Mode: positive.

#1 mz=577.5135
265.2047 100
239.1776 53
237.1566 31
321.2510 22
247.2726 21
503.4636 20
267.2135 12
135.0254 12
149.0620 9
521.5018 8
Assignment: Best ion formula, uncertain: C37H69O4+. This scan alone may not settle the call. Elutes at 2741 s.

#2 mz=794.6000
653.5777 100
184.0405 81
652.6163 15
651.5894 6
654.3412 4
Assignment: Best ion formula, uncertain: C46H85NO7P+. This scan alone may not settle the call. Elutes at 2694 s.

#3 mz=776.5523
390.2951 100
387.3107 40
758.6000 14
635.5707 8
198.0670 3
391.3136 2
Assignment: Best ion formula, uncertain: C45H79NO7P+. This scan alone may not settle the call. Elutes at 2598 s.

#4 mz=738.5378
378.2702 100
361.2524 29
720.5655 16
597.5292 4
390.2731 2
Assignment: Best ion formula, uncertain: C42H77NO7P+. This scan alone may not settle the call. Elutes at 2684 s.

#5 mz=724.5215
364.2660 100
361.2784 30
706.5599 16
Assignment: Best ion formula, uncertain: C41H75NO7P+. Elutes at 2701 s.

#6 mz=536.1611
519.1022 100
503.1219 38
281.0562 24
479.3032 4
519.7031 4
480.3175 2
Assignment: Likely siloxane background ion. This scan alone may not settle the call. Confidence 0.93. Elutes at 2521 s.

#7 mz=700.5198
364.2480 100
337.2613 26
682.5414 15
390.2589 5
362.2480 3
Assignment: Best ion formula, uncertain: C39H75NO7P+. This scan alone may not settle the call. Elutes at 2616 s.

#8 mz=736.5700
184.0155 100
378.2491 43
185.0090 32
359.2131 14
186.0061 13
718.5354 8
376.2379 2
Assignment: Candidate ion formulas, none certain: C40H84NO6P2+, score 0.17. Elutes at 2555 s.

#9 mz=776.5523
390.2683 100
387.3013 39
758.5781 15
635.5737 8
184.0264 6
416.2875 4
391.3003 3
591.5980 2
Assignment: Composition C45H79NO7P+; not identified further. This scan alone may not settle the call. Elutes at 2659 s.

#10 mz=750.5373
364.2737 100
390.2764 78 C27H36NO+
387.2914 46 C28H37N+•
732.5770 25
361.2887 20
609.5511 9
266.2643 3
365.2878 2
387.9545 2
Assignment: Best ion formula, uncertain: C43H77NO7P+. Confidence 0.79. Elutes at 2658 s.

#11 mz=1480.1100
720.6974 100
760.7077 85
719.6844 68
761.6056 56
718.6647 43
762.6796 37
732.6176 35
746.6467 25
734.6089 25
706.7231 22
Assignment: Best ion formula, uncertain: C82H161O17P2+. Much of the strong signal is not assigned to this ion. Elutes at 2708 s.

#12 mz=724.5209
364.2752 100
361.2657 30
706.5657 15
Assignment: Composition C41H75NO7P+; not identified further. Likely class: Glycerophospholipids. This scan alone may not settle the call. Confidence 0.93. Elutes at 2639 s.

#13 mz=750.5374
364.2625 100 C25H34NO+
390.2581 76
387.2856 46 C25H39O3+
732.5474 25
361.2758 19 C26H35N+•
609.5357 7
266.2592 3
Assignment: Best ion formula, uncertain: C43H77NO7P+. Likely class: Glycerophospholipids. Confidence 0.78. Elutes at 2594 s.

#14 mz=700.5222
364.2577 100 C18H39NO4P+
337.2334 26 C20H33O4+
682.5472 14
390.2769 4
362.2543 2
Assignment: Best ion formula, uncertain: C39H75NO7P+. Likely class: Glycerophospholipids. Confidence 0.84. Elutes at 2677 s.

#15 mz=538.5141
520.5073 100 C34H66NO2+
521.1159 38
505.1051 12
522.0304 10
283.0185 5
280.9912 4
506.0670 2
Assignment: Best ion formula, uncertain: C34H68NO3+. Confidence 0.73. Elutes at 2650 s.

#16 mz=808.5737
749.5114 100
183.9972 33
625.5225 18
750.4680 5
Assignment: Best ion formula, uncertain: C44H84NNaO8P+. This scan alone may not settle the call. Elutes at 2597 s.

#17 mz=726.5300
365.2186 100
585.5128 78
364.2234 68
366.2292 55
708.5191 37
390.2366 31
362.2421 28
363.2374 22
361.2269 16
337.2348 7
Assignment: Neutral losses: H2O to 708.5191, C2H8NO4P to 585.5128. Elutes at 2615 s.

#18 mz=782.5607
723.5292 100 C42H76O7P+
184.0280 24
599.5215 18
724.5499 6
Assignment: A weak lead: PC O-34:2;O, C42H82NO8P, [M+Na]+. This scan alone may not settle the call. Confidence 0.67. Elutes at 2670 s.

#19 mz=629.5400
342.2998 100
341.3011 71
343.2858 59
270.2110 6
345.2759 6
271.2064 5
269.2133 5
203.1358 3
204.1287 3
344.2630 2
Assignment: Candidate ion formulas, none certain: C36H73N2O6+, score 0.10. Elutes at 2754 s.

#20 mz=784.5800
724.5199 100 C41H75NO7P+
184.0126 69
725.4933 46
600.5230 15
723.6577 10
601.5266 6
184.9860 3
599.5321 3
Assignment: A weak lead: PC 36:3, C44H82NO8P, [M+H]+. Confidence 0.69. Elutes at 2633 s.

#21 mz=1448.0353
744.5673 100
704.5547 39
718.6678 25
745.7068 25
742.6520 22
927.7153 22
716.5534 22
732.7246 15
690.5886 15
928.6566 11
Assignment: Best ion formula, uncertain: C82H149N2O14P2+. This ion alone may not settle the call. Much of the strong signal is not assigned to this ion. Elutes at 2568 s.

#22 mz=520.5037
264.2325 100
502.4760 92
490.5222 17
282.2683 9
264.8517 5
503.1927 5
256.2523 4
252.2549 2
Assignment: Best ion formula, uncertain: C34H66NO2+. This scan alone may not settle the call. Elutes at 2644 s.

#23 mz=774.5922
184.0374 100 C11H6NO2+
390.2886 53
385.2839 17 C22H42O3P+
731.5415 11
756.5596 8
198.0652 7
633.5820 5
650.5351 4
730.5350 4 C40H77NO8P+
185.0362 4
Assignment: Best ion formula, uncertain: C43H85NO8P+. This scan alone may not settle the call. Confidence 0.68. Elutes at 2666 s.

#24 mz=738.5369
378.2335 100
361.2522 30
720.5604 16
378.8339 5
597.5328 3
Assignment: Best ion formula, uncertain: C42H77NO7P+. Likely class: Glycerophospholipids. This scan alone may not settle the call. Confidence 0.89. Elutes at 2752 s.

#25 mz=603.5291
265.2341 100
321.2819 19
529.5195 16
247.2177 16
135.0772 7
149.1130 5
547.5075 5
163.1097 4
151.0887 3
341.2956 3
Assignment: Composition C39H71O4+; not identified further. This scan alone may not settle the call. Elutes at 2747 s.

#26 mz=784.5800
184.0297 100
724.5573 45 C42H79NO6P+
725.5502 24
600.5298 7 C39H70NO3+
185.0090 5
723.5726 4
601.5428 4
741.5300 3
599.5294 2
Assignment: Best ion formula, uncertain: C44H83NO8P+. Confidence 0.60. Elutes at 2698 s.

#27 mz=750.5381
392.2925 100 C27H38NO+
364.2722 54
359.2721 29 C27H35+
732.5923 26
387.3212 22 C26H43O2+
390.3001 19
609.5706 6
361.2867 4 C27H37+
392.8975 4
Assignment: Best ion formula, uncertain: C43H77NO7P+. Confidence 0.65. Elutes at 2724 s.

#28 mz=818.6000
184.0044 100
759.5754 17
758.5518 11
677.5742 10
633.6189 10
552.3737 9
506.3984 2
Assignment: Best ion formula, uncertain: C48H85NO7P+. This scan alone may not settle the call. Elutes at 2543 s.

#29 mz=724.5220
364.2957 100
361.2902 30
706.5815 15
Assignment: Probably PE 36:3, C41H76NO8P, as [M+H-H2O]+. This scan alone may not settle the call. Confidence 0.75. Elutes at 2578 s.

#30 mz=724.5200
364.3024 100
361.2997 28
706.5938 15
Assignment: Best ion formula, uncertain: C41H75NO7P+. This scan alone may not settle the call. Elutes at 2768 s.

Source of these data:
Sample origin: Homo sapiens
Mass spectrometer: LTQ Orbitrap Velos
Preparation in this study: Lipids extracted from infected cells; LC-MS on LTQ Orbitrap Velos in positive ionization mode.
Strain: 2B4
Material: cells
Method: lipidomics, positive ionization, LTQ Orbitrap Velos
Time: 0 h post-infection
Dose: MOI 5
Treatment: mock infection
Study: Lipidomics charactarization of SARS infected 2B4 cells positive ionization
